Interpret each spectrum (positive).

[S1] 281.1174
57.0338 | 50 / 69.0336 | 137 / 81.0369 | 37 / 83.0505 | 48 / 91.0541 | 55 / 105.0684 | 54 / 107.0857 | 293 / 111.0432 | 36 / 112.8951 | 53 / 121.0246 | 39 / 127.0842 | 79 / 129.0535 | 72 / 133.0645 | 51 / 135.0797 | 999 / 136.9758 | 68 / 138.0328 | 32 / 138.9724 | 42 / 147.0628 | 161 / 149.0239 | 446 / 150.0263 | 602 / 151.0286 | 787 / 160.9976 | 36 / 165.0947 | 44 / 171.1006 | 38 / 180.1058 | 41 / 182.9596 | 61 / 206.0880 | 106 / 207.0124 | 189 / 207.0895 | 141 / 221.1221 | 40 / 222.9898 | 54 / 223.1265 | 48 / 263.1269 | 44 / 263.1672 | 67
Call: By mass alone: 107.0857 C8H11+, 91.0541 C7H7+, 69.0336 C4H5O+. Formula: undetermined. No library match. RT 28 s.

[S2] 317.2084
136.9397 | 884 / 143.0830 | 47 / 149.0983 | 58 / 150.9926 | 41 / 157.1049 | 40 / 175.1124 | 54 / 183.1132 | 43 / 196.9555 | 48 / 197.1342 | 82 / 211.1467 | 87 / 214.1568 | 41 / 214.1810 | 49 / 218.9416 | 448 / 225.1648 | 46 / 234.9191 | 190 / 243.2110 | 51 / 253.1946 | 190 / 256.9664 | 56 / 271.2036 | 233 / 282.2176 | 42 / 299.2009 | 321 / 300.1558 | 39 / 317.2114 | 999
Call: Mass differences fit CH2O2 to 271.2036. Best ion formula, uncertain: C15H29N2O5+. The call may need more than this one scan. RT 30 s.

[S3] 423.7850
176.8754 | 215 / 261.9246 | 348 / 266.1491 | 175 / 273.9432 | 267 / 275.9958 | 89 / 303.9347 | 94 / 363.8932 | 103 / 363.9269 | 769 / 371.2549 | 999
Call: Reads as inorganic or metal-containing ion. (p = 0.65). RT 31 s.

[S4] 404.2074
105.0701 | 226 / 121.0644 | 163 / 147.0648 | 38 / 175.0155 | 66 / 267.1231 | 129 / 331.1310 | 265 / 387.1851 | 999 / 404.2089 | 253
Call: Best ion formula, uncertain: C22H30NO6+. RT 38 s.

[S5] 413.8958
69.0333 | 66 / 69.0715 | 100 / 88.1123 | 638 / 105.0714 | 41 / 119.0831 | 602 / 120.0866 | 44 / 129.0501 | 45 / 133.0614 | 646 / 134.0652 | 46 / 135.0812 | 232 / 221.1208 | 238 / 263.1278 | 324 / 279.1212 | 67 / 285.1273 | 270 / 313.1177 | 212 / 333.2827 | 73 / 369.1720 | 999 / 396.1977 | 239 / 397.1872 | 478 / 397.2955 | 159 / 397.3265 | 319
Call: By mass alone: 135.0812 C9H11O+, 88.1123 C5H14N+. Formula: undetermined. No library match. RT 43 s.

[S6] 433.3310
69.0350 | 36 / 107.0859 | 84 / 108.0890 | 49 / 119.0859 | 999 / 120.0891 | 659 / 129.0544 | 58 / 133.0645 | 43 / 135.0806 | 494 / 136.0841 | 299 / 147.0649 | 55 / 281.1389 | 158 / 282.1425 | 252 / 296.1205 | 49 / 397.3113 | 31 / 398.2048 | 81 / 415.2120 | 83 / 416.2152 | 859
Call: Best ion formula, uncertain: C27H45O4+. The call may need more than this one scan. Some main peaks are unassigned, so the spectrum may be mixed. RT 43 s.

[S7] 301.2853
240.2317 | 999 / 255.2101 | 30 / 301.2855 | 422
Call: [M+H]+ of C17H36N2O2; probably lauramidopropyl dimethylamine oxide, CCCCCCCCCCCC(=O)NCCC[N+](C)(C)[O-] or a near isomer. Class: Fatty Acyls. (p = 0.76). RT 45 s.
Structure candidates for C17H36N2O2 [M+H]+, most likely first: lauramidopropyl dimethylamine oxide, CCCCCCCCCCCC(=O)NCCC[N+](C)(C)[O-] (76%); not listed (24%)

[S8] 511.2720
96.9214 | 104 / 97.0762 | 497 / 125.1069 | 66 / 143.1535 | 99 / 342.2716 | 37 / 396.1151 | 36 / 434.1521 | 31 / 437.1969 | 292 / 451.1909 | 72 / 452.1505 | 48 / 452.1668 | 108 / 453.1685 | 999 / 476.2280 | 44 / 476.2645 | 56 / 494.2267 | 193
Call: By mass alone: 143.1535 C8H19N2+, 125.1069 C7H13N2+, 97.0762 C5H9N2+. Formula: undetermined. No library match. RT 47 s.

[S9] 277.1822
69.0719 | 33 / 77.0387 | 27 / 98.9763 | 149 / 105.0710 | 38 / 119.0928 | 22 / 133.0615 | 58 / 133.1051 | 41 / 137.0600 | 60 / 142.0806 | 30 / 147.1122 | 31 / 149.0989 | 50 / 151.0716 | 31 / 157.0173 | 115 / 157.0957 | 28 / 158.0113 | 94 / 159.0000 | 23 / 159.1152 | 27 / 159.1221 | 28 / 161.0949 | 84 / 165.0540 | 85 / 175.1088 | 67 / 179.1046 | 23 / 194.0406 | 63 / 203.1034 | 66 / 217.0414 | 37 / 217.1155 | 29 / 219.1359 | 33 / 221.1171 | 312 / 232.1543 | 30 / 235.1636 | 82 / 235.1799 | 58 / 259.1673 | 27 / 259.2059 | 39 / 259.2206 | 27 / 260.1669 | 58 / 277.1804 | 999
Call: By mass alone: 77.0387 C6H5+. Formula: undetermined. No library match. RT 53 s.

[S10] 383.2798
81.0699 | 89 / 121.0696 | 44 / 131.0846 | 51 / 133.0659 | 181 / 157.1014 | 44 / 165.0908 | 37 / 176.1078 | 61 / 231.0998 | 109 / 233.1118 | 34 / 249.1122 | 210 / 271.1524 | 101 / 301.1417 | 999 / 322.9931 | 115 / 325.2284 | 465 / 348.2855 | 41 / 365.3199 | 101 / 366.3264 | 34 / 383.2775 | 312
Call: Best ion formula, uncertain: C22H39O5+. Another ion of the same compound would help confirm this. RT 76 s.

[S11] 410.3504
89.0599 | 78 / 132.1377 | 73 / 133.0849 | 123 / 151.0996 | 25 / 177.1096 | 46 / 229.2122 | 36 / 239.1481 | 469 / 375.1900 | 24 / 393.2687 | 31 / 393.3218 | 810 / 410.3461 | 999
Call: Mass differences fit NH3 to 393.3218. [M+NH4]+ of C21H44O6; a weak lead is 2-[2-[2-[2-(2-undecoxyethoxy)ethoxy]ethoxy]ethoxy]ethanol, CCCCCCCCCCCOCCOCCOCCOCCOCCO or something close to it. Class: Organooxygen compounds. (p = 0.53). RT 84 s.
Structure candidates for C21H44O6 [M+NH4]+, most likely first: 2-[2-[2-[2-(2-undecoxyethoxy)ethoxy]ethoxy]ethoxy]ethanol, CCCCCCCCCCCOCCOCCOCCOCCOCCO (53%); CCCCCCCCCC(C)OCCOCCOCCOCCOCCO (6%); CCCCCCCC(C)CCOCCOCCOCCOCCOCCO (5%); CCCCCCCCC(C)COCCOCCOCCOCCOCCO (5%); not listed (31%)

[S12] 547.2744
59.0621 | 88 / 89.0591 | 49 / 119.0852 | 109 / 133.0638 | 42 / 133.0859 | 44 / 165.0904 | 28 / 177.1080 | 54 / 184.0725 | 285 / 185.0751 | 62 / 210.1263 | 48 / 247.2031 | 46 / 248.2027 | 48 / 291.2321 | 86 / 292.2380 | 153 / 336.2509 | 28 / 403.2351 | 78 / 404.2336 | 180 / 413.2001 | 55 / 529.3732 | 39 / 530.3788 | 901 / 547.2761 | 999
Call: By mass alone: 119.0852 C9H11+, 89.0591 C4H9O2+. Formula: undetermined. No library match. RT 85 s.

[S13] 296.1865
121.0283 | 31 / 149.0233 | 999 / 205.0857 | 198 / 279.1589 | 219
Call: Mass differences fit NH3 to 279.1589. Fragments: 279.1589 C16H23O4+, 149.0233 C8H5O3+. [M+NH4]+ of C16H22O4; probably Dibutyl phthalate, CCCCOC(=O)c1ccccc1C(=O)OCCCC or a near isomer. Class: Benzene and substituted derivatives. (p = 0.90). RT 89 s.
Structure candidates for C16H22O4 [M+NH4]+, most likely first: Dibutyl phthalate, CCCCOC(=O)c1ccccc1C(=O)OCCCC (45%); Diisobutyl phthalate, CC(C)COC(=O)c1ccccc1C(=O)OCC(C)C (3%); not listed (52%)

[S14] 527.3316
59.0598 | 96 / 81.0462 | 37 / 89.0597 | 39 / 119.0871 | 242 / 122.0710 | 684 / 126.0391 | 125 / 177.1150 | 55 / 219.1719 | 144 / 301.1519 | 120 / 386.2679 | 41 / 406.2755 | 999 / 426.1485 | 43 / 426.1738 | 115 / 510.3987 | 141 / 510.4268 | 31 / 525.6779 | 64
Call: By mass alone: 122.0710 C6H8N3+, 59.0598 C2H7N2+. Formula: undetermined. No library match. RT 91 s.

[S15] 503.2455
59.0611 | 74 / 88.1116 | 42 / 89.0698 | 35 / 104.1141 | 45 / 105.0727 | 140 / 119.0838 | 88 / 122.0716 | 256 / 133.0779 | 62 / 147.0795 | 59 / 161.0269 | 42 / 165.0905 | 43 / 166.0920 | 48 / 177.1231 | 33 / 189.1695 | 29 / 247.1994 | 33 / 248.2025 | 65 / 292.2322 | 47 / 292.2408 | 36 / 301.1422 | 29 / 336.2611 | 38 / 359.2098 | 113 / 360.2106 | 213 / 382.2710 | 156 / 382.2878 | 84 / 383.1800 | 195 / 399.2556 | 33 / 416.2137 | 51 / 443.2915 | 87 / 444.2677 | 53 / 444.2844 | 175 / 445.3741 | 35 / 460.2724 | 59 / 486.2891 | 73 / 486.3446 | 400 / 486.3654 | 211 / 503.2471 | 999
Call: By mass alone: 88.1116 C5H14N+, 59.0611 C2H7N2+. Formula: undetermined. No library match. RT 98 s.

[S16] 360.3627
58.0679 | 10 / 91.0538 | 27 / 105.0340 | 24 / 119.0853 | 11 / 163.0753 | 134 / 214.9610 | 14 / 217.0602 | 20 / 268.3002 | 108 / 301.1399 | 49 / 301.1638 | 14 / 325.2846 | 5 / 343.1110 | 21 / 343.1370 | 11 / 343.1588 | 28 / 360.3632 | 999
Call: Fragments: 268.3002 C18H38N+, 119.0853 C9H11+, 91.0538 C7H7+. Ion formula C25H46N+; adduct and structure open. RT 110 s.

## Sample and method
Species: Homo sapiens
Dose: 200 µM oleate for 24 h
Material: HuH-7_Lok liver cell line cells
Treatment: BSA-oleate
Medium: delipidated serum DMEM
Genotype: PNPLA3 wild type overexpression
Strain: HuH-7_Lok
Dataset: Metabolomics Workbench ST000679 - GNPS - Functional genomics study on Non Alcoholic fatty liver disease (NAFLD) - part II
